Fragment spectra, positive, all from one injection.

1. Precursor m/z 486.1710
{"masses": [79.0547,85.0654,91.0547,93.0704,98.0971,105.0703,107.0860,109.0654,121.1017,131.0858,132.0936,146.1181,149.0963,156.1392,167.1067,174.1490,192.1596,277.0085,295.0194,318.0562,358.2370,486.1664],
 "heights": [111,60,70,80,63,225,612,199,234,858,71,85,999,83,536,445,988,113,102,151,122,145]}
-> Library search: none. Ranked ion formulas (unconfirmed): C29H25FNO5+, score 0.22; C32H24NO4+, score 0.15. By mass alone: 174.1490 C9H20NO2+, 156.1392 C9H18NO+, 149.0963 C10H13O+, 146.1181 C7H16NO2+, 131.0858 C10H11+, 121.1017 C9H13+, 109.0654 C7H9O+, 107.0860 C8H11+, 105.0703 C8H9+, 98.0971 C6H12N+, 93.0704 C7H9+, 91.0547 C7H7+, 85.0654 C5H9O+, 79.0547 C6H7+. Retention 6.1 min.

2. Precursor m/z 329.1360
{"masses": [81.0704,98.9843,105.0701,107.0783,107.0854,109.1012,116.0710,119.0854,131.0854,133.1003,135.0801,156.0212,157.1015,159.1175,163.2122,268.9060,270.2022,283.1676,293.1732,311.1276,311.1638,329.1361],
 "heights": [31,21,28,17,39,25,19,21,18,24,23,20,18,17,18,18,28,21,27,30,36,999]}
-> Best ion formula, uncertain: C17H22NaO5+. Retention 6.0 min.
Peak formulas, by exact mass: m/z 329.1361 C17H22NaO5+ (precursor); m/z 159.1175 C12H15+; m/z 157.1015 C12H13+; m/z 135.0801 C9H11O+; m/z 131.0854 C10H11+; m/z 119.0854 C9H11+; m/z 109.1012 C8H13+; m/z 107.0854 C8H11+; m/z 105.0701 C8H9+; m/z 81.0704 C6H9+

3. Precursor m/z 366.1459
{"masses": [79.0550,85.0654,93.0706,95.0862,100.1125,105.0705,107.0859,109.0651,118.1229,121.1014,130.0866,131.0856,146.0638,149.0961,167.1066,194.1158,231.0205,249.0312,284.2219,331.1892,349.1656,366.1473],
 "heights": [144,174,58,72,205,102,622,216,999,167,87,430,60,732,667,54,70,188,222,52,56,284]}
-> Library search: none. No formula scored well. By mass alone: 149.0961 C10H13O+, 131.0856 C10H11+, 130.0866 C6H12NO2+, 121.1014 C9H13+, 118.1229 C6H16NO+, 109.0651 C7H9O+, 107.0859 C8H11+, 105.0705 C8H9+, 100.1125 C6H14N+, 95.0862 C7H11+, 93.0706 C7H9+, 85.0654 C5H9O+, 79.0550 C6H7+. Retention 5.9 min.

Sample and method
Source given for the study: environmental samples
MS platform: Q Exactive
Preparation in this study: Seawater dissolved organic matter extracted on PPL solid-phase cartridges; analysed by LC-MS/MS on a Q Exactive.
Extract: PPL solid phase extraction
Material: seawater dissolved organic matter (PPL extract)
Setting: coastal survey (MBHUI)
Data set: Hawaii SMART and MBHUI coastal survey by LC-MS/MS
